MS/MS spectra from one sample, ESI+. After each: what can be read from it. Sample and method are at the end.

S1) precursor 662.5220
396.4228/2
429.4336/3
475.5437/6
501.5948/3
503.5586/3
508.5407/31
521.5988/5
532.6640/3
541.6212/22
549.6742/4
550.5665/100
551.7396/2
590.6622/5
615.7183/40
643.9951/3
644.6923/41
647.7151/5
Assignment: Reads as inorganic or metal-containing ion. This scan alone may not settle the call. Retention time: 27.2 min.

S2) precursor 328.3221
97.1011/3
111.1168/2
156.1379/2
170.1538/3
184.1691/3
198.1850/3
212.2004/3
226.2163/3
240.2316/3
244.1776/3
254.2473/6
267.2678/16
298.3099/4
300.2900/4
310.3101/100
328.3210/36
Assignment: Tentatively NAE 18:0, CCCCCCCCCCCCCCCCCC(=O)NCCO or a related isomer (C20H41NO2, [M+H]+). Retention time: 27.2 min.
Peak assignments: 328.3210 = C20H42NO2+ precursor | 310.3101 = C20H40NO+ | 267.2678 = C18H35O+ | 254.2473 = C16H32NO+
Candidates for C20H41NO2 [M+H]+, with the chance of each: NAE 18:0, CCCCCCCCCCCCCCCCCC(=O)NCCO: 35% | N-(hydroxymethyl)-N-methyloctadecanamide, CCCCCCCCCCCCCCCCCC(=O)N(C)CO: 7% | something else: 58%

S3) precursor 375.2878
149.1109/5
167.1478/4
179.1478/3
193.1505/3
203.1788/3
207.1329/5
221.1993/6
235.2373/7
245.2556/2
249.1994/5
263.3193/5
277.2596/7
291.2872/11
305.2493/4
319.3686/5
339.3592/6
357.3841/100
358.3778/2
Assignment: Ion formula C24H39O3+; adduct and structure open. This scan alone may not settle the call. Some main peaks are unassigned, so the spectrum may be mixed. Retention time: 27.4 min.

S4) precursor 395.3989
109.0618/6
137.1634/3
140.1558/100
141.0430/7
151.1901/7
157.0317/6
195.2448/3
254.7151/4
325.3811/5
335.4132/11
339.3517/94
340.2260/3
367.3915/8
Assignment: Tentative composition C25H51N2O+. This scan alone may not settle the call. Retention time: 27.4 min.

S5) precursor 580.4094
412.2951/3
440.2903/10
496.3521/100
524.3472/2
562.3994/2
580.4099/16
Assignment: Tentative composition C35H54N3O4+. Retention time: 27.4 min.
Peak assignments: 580.4099 = C35H54N3O4+ precursor | 496.3521 = C30H46N3O3+ | 440.2903 = C26H38N3O3+

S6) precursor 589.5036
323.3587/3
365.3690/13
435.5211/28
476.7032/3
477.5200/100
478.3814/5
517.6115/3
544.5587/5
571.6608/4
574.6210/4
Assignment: Reads as inorganic or metal-containing ion. This scan alone may not settle the call. Retention time: 27.5 min.

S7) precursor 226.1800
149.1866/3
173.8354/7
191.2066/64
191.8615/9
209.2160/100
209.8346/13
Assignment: Ion formula C13H24NO2+; adduct and structure open. This scan alone may not settle the call. Some main peaks are unassigned, so the spectrum may be mixed. Retention time: 27.5 min.

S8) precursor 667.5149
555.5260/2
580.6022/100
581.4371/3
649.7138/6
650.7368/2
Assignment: Reads as inorganic or metal-containing ion. This scan alone may not settle the call. Retention time: 27.6 min.

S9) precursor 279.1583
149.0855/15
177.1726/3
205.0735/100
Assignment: Ion formula C16H23O4+; adduct and structure open. This scan alone may not settle the call. Some main peaks are unassigned, so the spectrum may be mixed. Retention time: 27.7 min.

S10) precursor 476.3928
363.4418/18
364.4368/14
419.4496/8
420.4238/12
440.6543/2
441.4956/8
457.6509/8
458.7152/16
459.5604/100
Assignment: Tentative composition C26H54NO6+. This scan alone may not settle the call. Some main peaks are unassigned, so the spectrum may be mixed. Retention time: 27.9 min.

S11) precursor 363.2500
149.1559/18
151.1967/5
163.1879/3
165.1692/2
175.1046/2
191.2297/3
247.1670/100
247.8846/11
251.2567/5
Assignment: Tentative composition C22H35O4+. This scan alone may not settle the call. Retention time: 28.0 min.
Peak assignments: 247.1670 = C16H23O2+

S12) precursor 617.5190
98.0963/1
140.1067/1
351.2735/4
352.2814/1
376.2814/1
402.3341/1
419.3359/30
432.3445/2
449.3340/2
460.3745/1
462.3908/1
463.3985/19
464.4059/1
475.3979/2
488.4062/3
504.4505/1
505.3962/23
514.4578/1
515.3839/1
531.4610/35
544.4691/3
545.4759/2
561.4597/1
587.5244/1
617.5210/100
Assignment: Reads as inorganic or metal-containing ion. This scan alone may not settle the call. Retention time: 28.0 min.

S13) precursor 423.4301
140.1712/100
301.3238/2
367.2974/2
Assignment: Tentative composition C27H55N2O+. This scan alone may not settle the call. Some main peaks are unassigned, so the spectrum may be mixed. Retention time: 28.1 min.

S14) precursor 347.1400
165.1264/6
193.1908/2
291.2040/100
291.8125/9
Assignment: Tentative composition C19H24O4P+. Possibly formed in the source. Some main peaks are unassigned, so the spectrum may be mixed. Retention time: 28.1 min.

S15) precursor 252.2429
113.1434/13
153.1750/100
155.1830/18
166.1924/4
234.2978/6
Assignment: Ion formula C15H30N3+; adduct and structure open. This scan alone may not settle the call. Some main peaks are unassigned, so the spectrum may be mixed. Retention time: 28.1 min.

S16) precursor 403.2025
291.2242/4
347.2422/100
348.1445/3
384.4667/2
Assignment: Tentative composition C23H32O4P+. This scan alone may not settle the call. Some main peaks are unassigned, so the spectrum may be mixed. Retention time: 28.1 min.

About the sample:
Sample origin: Homo sapiens
MS platform: LTQ Orbitrap Velos
Sample: time: 0 h; material: primary human airway epithelial cells; treatment: mock infection; method: lipidomics LC-MS/MS positive mode, HSS T3 column, LTQ Orbitrap Velos
Study: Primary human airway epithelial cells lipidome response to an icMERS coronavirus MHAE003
